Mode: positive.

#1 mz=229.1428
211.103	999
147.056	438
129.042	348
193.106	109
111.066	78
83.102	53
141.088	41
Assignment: Ion formula C12H21O4+; adduct and structure open. A better scan would help confirm this. Some main peaks are unassigned, so the spectrum may be mixed. tR 461 s.

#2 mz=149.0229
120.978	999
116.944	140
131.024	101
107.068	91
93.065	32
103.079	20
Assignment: Reads as inorganic or metal-containing ion. tR 461 s.

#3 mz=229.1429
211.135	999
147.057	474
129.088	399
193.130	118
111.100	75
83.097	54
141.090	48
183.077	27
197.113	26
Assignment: Ion formula probably C12H21O4+. A better scan would help confirm this. tR 464 s.

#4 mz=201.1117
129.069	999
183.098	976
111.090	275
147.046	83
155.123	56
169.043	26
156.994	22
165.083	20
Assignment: Ion formula probably C10H17O4+. A better scan would help confirm this. tR 464 s.

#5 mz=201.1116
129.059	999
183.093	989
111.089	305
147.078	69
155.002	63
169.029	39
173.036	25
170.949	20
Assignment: Ion formula probably C10H17O4+. A better scan would help confirm this. Some main peaks are unassigned, so the spectrum may be mixed. tR 460 s.

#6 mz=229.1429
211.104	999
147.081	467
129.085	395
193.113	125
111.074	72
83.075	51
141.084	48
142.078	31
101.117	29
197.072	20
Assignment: Ion formula probably C12H21O4+. A better scan would help confirm this. Some main peaks are unassigned, so the spectrum may be mixed. tR 459 s.

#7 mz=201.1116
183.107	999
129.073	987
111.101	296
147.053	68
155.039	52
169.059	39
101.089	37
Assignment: Ion formula probably C10H17O4+. A better scan would help confirm this. Some main peaks are unassigned, so the spectrum may be mixed. tR 459 s.

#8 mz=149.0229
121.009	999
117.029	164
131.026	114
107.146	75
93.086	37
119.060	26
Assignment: Ion formula probably C8H5O3+. A better scan would help confirm this. Some main peaks are unassigned, so the spectrum may be mixed. tR 463 s.

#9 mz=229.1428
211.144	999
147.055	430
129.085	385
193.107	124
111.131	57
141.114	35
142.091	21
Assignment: Ion formula probably C12H21O4+. A better scan would help confirm this. Some main peaks are unassigned, so the spectrum may be mixed. tR 465 s.

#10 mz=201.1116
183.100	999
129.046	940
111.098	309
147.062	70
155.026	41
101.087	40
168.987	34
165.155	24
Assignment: Ion formula probably C10H17O4+. A better scan would help confirm this. Some main peaks are unassigned, so the spectrum may be mixed. tR 458 s.

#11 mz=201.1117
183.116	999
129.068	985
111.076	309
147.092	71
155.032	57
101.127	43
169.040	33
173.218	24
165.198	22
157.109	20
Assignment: Ion formula probably C10H17O4+. A better scan would help confirm this. Some main peaks are unassigned, so the spectrum may be mixed. tR 463 s.

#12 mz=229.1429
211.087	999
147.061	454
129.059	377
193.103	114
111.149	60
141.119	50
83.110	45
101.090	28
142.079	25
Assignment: Ion formula C12H21O4+; adduct and structure open. A better scan would help confirm this. Some main peaks are unassigned, so the spectrum may be mixed. tR 460 s.

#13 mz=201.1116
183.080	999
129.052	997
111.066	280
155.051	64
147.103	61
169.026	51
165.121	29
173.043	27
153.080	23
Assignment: Ion formula probably C10H17O4+. A better scan would help confirm this. Some main peaks are unassigned, so the spectrum may be mixed. tR 462 s.

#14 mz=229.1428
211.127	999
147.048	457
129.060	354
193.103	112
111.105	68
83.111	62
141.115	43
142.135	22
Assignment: Ion formula probably C12H21O4+. A better scan would help confirm this. Some main peaks are unassigned, so the spectrum may be mixed. tR 466 s.

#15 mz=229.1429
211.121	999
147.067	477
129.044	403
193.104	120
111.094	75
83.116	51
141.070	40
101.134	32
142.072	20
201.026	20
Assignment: Ion formula probably C12H21O4+. A better scan would help confirm this. Some main peaks are unassigned, so the spectrum may be mixed. tR 463 s.

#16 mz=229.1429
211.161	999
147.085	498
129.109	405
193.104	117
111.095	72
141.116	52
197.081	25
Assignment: Ion formula probably C12H21O4+. A better scan would help confirm this. Some main peaks are unassigned, so the spectrum may be mixed. tR 458 s.

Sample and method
Organism or sample type: Homo sapiens
Acquired on: LTQ Orbitrap Velos (Thermo Scientific)
Study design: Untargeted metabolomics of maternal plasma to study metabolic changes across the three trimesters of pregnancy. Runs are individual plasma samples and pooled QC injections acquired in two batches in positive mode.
Sample metadata: material: maternal plasma
Title: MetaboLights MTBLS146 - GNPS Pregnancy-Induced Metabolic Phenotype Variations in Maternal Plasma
